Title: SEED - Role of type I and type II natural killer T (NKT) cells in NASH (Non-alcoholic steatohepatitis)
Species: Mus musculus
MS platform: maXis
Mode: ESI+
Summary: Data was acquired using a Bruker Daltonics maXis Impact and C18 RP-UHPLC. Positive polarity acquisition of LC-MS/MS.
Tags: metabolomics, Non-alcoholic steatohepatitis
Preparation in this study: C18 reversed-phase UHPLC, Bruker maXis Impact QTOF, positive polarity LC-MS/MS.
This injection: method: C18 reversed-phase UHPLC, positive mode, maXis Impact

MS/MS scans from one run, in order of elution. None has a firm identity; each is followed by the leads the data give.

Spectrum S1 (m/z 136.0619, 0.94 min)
	[92.025 19.4]
	[94.042 6.8]
	[96.995 5.1]
	[109.051 5.9] = C4H5N4+ (loss of HCN)
	[110.035 16.8]
	[116.932 13.6]
	[119.035 100.0] = C5H3N4+ (loss of NH3)
	[120.035 8.7]
	[124.976 5.7]
	[133.980 5.3]
	[136.062 45.1] = C5H6N5+ precursor
Annotation?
Ion formula C5H6N5+; adduct and structure open. This scan alone may not settle the call. (p = 0.98)

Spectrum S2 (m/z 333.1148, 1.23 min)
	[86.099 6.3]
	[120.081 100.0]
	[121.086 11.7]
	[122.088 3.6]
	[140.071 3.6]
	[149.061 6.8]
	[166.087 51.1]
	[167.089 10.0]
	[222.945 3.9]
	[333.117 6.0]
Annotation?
Candidate ion formulas, none certain: C12H22N4O3PS+ (82% of fragment height). By mass alone: 120.081 C8H10N+.

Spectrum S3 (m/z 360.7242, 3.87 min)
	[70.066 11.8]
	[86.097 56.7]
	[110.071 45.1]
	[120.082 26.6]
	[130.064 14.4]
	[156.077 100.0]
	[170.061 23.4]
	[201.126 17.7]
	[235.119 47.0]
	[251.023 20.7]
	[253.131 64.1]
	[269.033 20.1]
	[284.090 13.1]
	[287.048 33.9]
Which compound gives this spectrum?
By mass alone: 156.077 C6H10N3O2+, 86.097 C5H12N+.

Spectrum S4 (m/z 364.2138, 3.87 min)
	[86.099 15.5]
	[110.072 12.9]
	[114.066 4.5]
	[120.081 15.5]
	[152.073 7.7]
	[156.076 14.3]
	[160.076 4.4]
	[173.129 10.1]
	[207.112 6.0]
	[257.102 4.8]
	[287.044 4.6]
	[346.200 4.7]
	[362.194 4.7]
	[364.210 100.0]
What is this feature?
By mass alone: 120.081 C8H10N+, 114.066 C4H8N3O+, 110.072 C5H8N3+.

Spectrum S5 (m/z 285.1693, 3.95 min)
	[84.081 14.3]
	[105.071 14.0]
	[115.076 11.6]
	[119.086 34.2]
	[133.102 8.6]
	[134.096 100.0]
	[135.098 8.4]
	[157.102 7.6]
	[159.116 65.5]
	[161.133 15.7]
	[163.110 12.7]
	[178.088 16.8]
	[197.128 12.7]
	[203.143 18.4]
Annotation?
By mass alone: 161.133 C12H17+, 157.102 C12H13+, 134.096 C9H12N+, 119.086 C9H11+, 115.076 C6H11O2+, 105.071 C8H9+, 84.081 C5H10N+.

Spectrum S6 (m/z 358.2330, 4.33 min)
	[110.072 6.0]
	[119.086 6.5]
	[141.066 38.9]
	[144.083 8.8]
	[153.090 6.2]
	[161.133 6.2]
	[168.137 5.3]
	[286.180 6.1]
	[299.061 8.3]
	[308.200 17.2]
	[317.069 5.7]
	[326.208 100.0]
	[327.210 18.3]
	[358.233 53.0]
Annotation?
Precursor loses CH4O to 326.208. By mass alone: 161.133 C12H17+, 119.086 C9H11+, 110.072 C5H8N3+.

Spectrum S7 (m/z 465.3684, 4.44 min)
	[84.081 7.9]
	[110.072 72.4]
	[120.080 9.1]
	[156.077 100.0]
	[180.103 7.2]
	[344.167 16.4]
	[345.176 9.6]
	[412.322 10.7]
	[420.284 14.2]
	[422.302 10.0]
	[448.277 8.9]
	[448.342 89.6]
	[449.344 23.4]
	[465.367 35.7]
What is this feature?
Ion formula probably C27H49N2O4+.

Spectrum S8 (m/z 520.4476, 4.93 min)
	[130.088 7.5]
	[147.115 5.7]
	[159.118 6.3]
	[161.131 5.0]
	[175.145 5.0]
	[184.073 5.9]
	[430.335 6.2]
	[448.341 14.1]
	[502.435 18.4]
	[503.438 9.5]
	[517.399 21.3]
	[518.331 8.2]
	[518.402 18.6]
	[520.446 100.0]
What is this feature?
No annotation.

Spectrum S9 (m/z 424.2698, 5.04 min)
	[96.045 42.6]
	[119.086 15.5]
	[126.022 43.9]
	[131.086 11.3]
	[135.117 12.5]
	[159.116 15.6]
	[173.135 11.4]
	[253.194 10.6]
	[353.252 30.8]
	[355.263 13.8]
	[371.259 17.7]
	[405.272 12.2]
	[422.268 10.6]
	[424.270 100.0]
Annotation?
Ion formula probably C23H38NO6+.

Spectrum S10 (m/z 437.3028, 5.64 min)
	[107.087 13.8] = C8H11+
	[159.118 27.0] = C12H15+
	[175.148 14.3] = C13H19+
	[185.130 16.7]
	[187.149 12.9] = C14H19+
	[204.174 94.1] = C14H22N+
	[267.207 100.0] = C15H27N2O2+ (loss of C9H14O3)
	[268.211 22.4]
	[276.195 90.1] = C17H26NO2+ (loss of C7H15NO3)
	[277.198 18.9]
	[321.218 33.2] = C18H29N2O3+ (loss of C6H12O2)
	[339.228 68.5] = C18H31N2O4+ (loss of C6H10O)
	[340.233 13.8]
	[437.304 49.1] = C24H41N2O5+ precursor
Identity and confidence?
Ion formula probably C24H41N2O5+. (p = 0.64)

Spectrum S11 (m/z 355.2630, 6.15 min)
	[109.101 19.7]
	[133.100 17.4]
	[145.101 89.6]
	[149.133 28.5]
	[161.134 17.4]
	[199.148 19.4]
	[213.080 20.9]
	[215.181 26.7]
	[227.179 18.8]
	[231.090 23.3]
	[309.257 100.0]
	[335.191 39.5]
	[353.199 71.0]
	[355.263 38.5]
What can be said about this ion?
Ion formula C24H35O2+; adduct and structure open. May be an in-source fragment.

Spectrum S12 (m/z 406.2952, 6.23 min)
	[119.085 16.7] = C9H11+
	[145.102 30.4] = C11H13+
	[147.116 33.4] = C11H15+
	[149.133 17.2] = C11H17+
	[215.179 16.7] = C16H23+ (loss of C8H17NO4)
	[309.258 100.0] = C23H33+ (loss of CH7NO4)
	[325.253 73.8] = C23H33O+ (loss of CH7NO3)
	[326.255 29.3]
	[335.240 18.2]
	[337.251 19.6]
	[353.247 37.5] = C24H33O2+ (loss of 2 H2O + NH3)
	[355.262 92.0]
	[371.259 41.5] = C24H35O3+ (loss of H2O + NH3)
	[373.273 23.3]
What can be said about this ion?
Ion C24H40NO4+, likely [M+NH4]+ of C24H36O4; structure open. Class: Steroids and steroid derivatives. (p = 0.86).
Ranked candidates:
3,12-Diketocholanic acid, CC(CCC(=O)O)C1CCC2C3CCC4CC(=O)CCC4(C)C3CC(=O)C12C as [M+NH4]+ (0.49)
CC(CCC(N)=O)C1CCC2C3C(O)CC4CC(O)CCC4(C)C3CC(=O)C12C as [M+H]+ (0.04)
7,12-Dioxo-5beta-cholan-24-oic acid, CC(CCC(=O)O)C1CCC2C3C(=O)CC4CCCCC4(C)C3CC(=O)C12C as [M+NH4]+ (0.03)
something else (0.44)

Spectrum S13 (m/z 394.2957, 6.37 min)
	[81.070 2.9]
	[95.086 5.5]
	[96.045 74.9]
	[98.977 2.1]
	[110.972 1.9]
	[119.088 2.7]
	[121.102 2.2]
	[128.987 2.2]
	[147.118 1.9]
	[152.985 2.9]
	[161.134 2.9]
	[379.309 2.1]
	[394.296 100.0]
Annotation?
Candidate ion formulas, none certain: C23H40NO4+ (54% of fragment height). Assuming C23H40NO4+: assigned ions: 96.045 C5H6NO+, 95.086 C7H11+.

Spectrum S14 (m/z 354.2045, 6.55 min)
	[93.070 47.0] = C7H9+
	[107.086 79.6] = C8H11+
	[109.102 56.6] = C8H13+
	[119.086 61.6] = C9H11+
	[121.102 60.4] = C9H13+
	[133.102 67.1] = C10H13+
	[135.118 75.2] = C10H15+
	[147.117 100.0] = C11H15+
	[149.133 61.6] = C11H17+
	[159.117 52.4] = C12H15+ (loss of C8H14NNaO3)
	[161.132 61.6] = C12H17+ (loss of C8H12NNaO3)
	[175.148 44.7] = C13H19+ (loss of C7H10NNaO3)
	[215.180 70.7] = C16H23+ (loss of C4H6NNaO3)
	[247.169 44.8] = C16H23O2+ (loss of C4H6NNaO)
Best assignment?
Ion C20H29NNaO3+, likely [M+Na]+ of C20H29NO3; structure open. Another ion of the same compound would help confirm this. (p = 0.76)

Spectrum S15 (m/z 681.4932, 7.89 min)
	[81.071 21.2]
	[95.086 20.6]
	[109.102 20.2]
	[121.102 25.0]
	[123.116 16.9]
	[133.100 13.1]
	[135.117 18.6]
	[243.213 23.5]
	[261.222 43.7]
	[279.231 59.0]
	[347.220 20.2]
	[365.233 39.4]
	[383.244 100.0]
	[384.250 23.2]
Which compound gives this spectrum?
By mass alone: 135.117 C10H15+, 121.102 C9H13+, 109.102 C8H13+, 95.086 C7H11+.

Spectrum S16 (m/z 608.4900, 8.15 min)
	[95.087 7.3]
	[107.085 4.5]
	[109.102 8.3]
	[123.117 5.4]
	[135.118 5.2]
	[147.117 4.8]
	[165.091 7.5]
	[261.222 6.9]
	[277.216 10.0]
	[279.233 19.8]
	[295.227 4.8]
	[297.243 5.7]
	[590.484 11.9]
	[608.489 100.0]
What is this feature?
By mass alone: 165.091 C10H13O2+, 147.117 C11H15+, 123.117 C9H15+, 107.085 C8H11+.

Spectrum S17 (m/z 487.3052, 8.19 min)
	[81.071 9.2] = C6H9+
	[95.086 9.3] = C7H11+
	[123.117 9.1] = C9H15+
	[133.100 12.6] = C10H13+
	[154.065 8.2]
	[195.101 11.1]
	[197.081 100.0] = C10H13O4+
	[198.084 12.7]
	[231.102 8.2] = C14H15O3+
	[235.096 15.2] = C13H15O4+
	[237.114 10.3]
	[485.118 8.3]
	[485.352 13.5]
	[487.312 7.6]
What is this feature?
Ion formula probably C29H43O6+. Another ion of the same compound would help confirm this. (p = 0.80)

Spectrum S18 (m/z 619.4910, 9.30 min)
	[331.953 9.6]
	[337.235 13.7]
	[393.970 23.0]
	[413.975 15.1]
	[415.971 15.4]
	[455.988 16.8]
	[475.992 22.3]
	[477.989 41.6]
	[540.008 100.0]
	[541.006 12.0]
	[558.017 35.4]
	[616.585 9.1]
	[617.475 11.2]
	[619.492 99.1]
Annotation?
Ion formula probably C36H68NaO6+. This spectrum alone may not be enough to confirm it. Much of the strong signal is not assigned to this ion.

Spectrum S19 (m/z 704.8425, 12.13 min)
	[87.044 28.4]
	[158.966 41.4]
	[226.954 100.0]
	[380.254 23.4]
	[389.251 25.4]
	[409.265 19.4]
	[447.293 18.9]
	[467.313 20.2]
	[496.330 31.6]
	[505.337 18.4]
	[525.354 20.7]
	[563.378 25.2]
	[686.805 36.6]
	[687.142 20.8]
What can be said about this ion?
By mass alone: 87.044 C4H7O2+.
